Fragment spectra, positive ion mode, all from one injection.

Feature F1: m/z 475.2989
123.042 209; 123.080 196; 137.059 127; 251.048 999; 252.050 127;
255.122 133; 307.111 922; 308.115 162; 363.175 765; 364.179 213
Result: Best ion formula, uncertain: C28H44O4P+. Likely class: Organic phosphoric acids and derivatives. tR 480 s.
Assigned peaks: 307.111 C16H20O4P+ (loss of C12H24) | 363.175 C20H28O4P+ (loss of C8H16)

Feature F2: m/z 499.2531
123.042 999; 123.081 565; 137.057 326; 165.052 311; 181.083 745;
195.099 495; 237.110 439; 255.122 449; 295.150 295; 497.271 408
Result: Best ion formula, uncertain: C23H40NaO10+. tR 512 s.
Assigned peaks: 165.052 C7H10NaO3+

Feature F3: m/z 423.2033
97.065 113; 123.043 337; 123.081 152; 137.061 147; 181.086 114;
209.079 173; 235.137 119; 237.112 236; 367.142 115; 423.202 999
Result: C20H32NaO8+; most likely C20H32O8 as [M+Na]+. No structure assigned. This ion alone may not settle the call. tR 417 s.
Assigned peaks: 97.065 C6H9O+ | 423.202 C20H32NaO8+ precursor

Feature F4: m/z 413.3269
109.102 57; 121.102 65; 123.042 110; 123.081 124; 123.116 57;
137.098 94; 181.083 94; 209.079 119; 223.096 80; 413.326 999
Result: Fragments with one fitting formula: 109.102 C8H13+. tR 471 s.

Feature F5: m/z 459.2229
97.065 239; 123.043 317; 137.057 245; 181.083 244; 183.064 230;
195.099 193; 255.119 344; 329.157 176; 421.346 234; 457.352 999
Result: Unknown. tR 478 s.

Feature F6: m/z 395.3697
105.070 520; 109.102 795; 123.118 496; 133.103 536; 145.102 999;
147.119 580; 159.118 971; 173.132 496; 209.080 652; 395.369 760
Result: Best ion formula, uncertain: C29H47+. A better scan would help confirm this. tR 464 s.
Chance of each structure: Ikshusterol, CCC(CCC(C)C1CCC2C3C(O)C=C4CC(O)CCC4(C)C3CCC12C)C(C)C as [M+H-2H2O]+: 0.13 | Stigmast-4-ene-3,6-diol, CCC(CCC(C)C1CCC2C3CC(O)C4=CC(O)CCC4(C)C3CCC12C)C(C)C as [M+H-2H2O]+: 0.03 | CCC(CCC(C)C1CCC2C3C=CC4=CC=CCC4(C)C3CCC12C)C(C)C as [M+H]+: 0.03 | none of these: 0.81
Assigned peaks: 105.070 C8H9+ | 109.102 C8H13+ | 123.118 C9H15+ | 133.103 C10H13+ | 145.102 C11H13+ | 159.118 C12H15+ | 173.132 C13H17+ | 395.369 C29H47+ precursor

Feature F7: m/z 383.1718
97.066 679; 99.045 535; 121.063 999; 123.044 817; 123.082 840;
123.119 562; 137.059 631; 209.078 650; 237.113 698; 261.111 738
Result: Best ion formula, uncertain: C19H27O8+. This spectrum alone may not be enough to confirm it. tR 419 s.
Assigned peaks: 97.066 C6H9O+ | 99.045 C5H7O2+ | 261.111 C15H17O4+ (loss of C4H10O4)

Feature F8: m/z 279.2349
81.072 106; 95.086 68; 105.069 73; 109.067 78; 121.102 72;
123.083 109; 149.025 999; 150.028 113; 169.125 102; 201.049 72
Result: Best ion formula, uncertain: C18H31O2+. A better scan would help confirm this. Much of the strong signal is not assigned to this ion. tR 421 s.

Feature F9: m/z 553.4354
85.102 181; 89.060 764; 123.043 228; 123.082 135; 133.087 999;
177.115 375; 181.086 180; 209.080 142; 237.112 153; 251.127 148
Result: Fragments with one fitting formula: 89.060 C4H9O2+, 85.102 C6H13+. Possible markers: 89.060 (polyethylene glycol unit). tR 451 s.

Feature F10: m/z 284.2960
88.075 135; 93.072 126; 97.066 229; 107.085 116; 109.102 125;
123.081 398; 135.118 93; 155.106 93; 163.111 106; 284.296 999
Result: Best ion formula, uncertain: C18H38NO+. tR 509 s.

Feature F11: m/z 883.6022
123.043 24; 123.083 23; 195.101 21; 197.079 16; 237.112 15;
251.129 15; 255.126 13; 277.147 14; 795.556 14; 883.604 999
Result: Best ion formula, uncertain: C54H84NaO8+. This ion alone may not settle the call. tR 434 s.

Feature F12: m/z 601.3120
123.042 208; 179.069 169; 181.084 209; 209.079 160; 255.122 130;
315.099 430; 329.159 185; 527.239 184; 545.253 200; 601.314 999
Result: Candidate ion formulas, none certain: C35H46NaO7+ 0.10. Mass differences fit C4H8 to 545.253. tR 482 s.

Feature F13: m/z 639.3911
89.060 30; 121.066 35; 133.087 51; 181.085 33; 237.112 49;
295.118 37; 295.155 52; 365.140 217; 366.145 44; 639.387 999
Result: Candidate ion formulas, none certain: C38H55O8+ 0.22. Fragments with one fitting formula: 89.060 C4H9O2+. tR 416 s.

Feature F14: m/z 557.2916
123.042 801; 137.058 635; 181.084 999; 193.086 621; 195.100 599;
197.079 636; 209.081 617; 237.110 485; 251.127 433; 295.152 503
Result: Candidate ion formulas, none certain: C26H46NaO11+ 0.11. tR 501 s.

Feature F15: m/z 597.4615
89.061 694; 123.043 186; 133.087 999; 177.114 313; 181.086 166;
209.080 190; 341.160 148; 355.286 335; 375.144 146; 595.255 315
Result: Best ion formula, uncertain: C31H65O10+. This spectrum alone may not be enough to confirm it. tR 450 s.
Chance of each structure for C31H64O10 [M+H]+: CCCCOC(C)COC(C)COC(C)COC(C)COC(C)COC(C)COC(C)COC(C)COC(C)CO: 0.07 | CCCCOCC(C)OCC(C)OCC(C)OCC(C)OCC(C)OCC(C)OCC(C)OCC(C)OCC(C)O: 0.07 | none of these: 0.86
Assigned peaks: 89.061 C4H9O2+ | 133.087 C6H13O3+ | 177.114 C8H17O4+

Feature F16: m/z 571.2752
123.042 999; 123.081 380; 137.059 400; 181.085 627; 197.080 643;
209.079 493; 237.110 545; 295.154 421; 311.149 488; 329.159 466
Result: Not annotated. tR 517 s.

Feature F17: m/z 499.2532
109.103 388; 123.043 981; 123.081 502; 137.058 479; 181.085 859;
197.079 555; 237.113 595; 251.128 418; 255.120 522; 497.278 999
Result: Fragments with one fitting formula: 109.103 C8H13+. tR 479 s.

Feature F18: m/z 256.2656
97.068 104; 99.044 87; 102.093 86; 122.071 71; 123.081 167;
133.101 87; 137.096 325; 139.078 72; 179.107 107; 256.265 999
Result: The ion is C16H34NO+. A better scan would help confirm this. tR 466 s.

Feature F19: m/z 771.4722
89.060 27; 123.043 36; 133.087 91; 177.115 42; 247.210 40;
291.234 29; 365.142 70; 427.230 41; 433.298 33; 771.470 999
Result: Fragments with one fitting formula: 89.060 C4H9O2+. Possible markers: 89.060 (polyethylene glycol unit). tR 411 s.

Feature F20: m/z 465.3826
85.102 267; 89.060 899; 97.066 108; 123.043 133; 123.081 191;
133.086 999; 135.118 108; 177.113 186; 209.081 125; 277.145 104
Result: Fragments with one fitting formula: 135.118 C10H15+, 97.066 C6H9O+, 89.060 C4H9O2+, 85.102 C6H13+. Possible markers: 89.060 (polyethylene glycol unit). tR 447 s.

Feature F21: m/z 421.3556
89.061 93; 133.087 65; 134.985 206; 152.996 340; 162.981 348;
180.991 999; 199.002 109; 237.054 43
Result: Best ion formula, uncertain: C23H49O6+. Much of the strong signal is not assigned to this ion. tR 449 s.

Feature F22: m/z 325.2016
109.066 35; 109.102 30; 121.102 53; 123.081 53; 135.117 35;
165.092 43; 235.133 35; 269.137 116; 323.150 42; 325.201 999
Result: Best ion formula, uncertain: C16H30NaO5+. This spectrum alone may not be enough to confirm it. tR 442 s.
Assigned peaks: 109.066 C7H9O+ | 109.102 C8H13+ | 135.117 C10H15+ (loss of C6H15NaO5) | 165.092 C10H13O2+ (loss of C6H17NaO3) | 269.137 C12H22NaO5+ (loss of C4H8) | 325.201 C16H30NaO5+ precursor

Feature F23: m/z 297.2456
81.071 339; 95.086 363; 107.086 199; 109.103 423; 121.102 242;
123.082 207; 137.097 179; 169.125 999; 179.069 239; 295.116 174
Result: Best ion formula, uncertain: C18H33O3+. A better scan would help confirm this. tR 420 s.
Assigned peaks: 81.071 C6H9+ | 95.086 C7H11+ | 107.086 C8H11+ (loss of C10H22O3) | 109.103 C8H13+ (loss of C10H20O3)

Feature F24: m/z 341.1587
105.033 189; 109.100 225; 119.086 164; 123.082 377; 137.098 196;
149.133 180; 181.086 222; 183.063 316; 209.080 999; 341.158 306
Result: Fragments with one fitting formula: 149.133 C11H17+, 119.086 C9H11+. tR 526 s.

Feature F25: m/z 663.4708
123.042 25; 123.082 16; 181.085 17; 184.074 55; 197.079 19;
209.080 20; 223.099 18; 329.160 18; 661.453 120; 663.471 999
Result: Candidate ion formulas, none certain: C35H67O11+ 0.20. tR 429 s.

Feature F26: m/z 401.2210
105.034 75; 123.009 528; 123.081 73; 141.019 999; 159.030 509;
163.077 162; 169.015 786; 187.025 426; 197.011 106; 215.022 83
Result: C20H33O8+; most likely C20H32O8 as [M+H]+. No structure assigned. tR 416 s.
Assigned peaks: 105.034 C7H5O+ | 141.019 C6H5O4+ | 159.030 C6H7O5+ | 163.077 C10H11O2+ | 187.025 C7H7O6+

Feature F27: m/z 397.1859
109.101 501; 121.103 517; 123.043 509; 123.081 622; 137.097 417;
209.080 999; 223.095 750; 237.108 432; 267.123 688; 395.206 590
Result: Candidate ion formulas, none certain: C21H25N4O4+ 0.19. tR 466 s.

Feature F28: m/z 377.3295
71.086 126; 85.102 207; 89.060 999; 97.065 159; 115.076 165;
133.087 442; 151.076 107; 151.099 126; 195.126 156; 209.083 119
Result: Fragments with one fitting formula: 89.060 C4H9O2+, 85.102 C6H13+, 71.086 C5H11+. Possible markers: 89.060 (polyethylene glycol unit). tR 450 s.

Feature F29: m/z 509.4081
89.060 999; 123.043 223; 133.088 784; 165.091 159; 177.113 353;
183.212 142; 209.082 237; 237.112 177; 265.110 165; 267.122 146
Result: Fragments with one fitting formula: 89.060 C4H9O2+. Possible markers: 89.060 (polyethylene glycol unit). tR 452 s.

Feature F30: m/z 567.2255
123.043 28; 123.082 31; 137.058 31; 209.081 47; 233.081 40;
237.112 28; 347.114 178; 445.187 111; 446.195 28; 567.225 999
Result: Candidate ion formulas, none certain: C31H35O10+ 0.16. tR 417 s.

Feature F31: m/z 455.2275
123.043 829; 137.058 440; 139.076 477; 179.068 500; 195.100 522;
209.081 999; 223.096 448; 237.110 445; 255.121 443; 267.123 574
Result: C21H36NaO9+; most likely C21H36O9 as [M+Na]+. No structure assigned. A better scan would help confirm this. tR 483 s.
Assigned peaks: 139.076 C8H11O2+

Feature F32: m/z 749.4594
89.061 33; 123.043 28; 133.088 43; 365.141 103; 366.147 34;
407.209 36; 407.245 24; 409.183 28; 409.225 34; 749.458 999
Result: Fragments with one fitting formula: 89.061 C4H9O2+. Possible markers: 89.061 (polyethylene glycol unit). tR 412 s.

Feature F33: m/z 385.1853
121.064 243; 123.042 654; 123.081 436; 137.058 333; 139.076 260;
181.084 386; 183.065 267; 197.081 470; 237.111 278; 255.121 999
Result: Candidate ion formulas, none certain: C17H30NaO8+ 0.09. tR 522 s.

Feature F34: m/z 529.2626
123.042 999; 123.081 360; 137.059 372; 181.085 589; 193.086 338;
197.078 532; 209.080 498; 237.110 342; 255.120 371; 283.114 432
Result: Candidate ion formulas, none certain: C24H42NaO11+ 0.14. tR 518 s.

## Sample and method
Acquired on: maXis
Run type: blank
Method: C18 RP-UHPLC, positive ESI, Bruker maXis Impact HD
Title: feeding study
Repository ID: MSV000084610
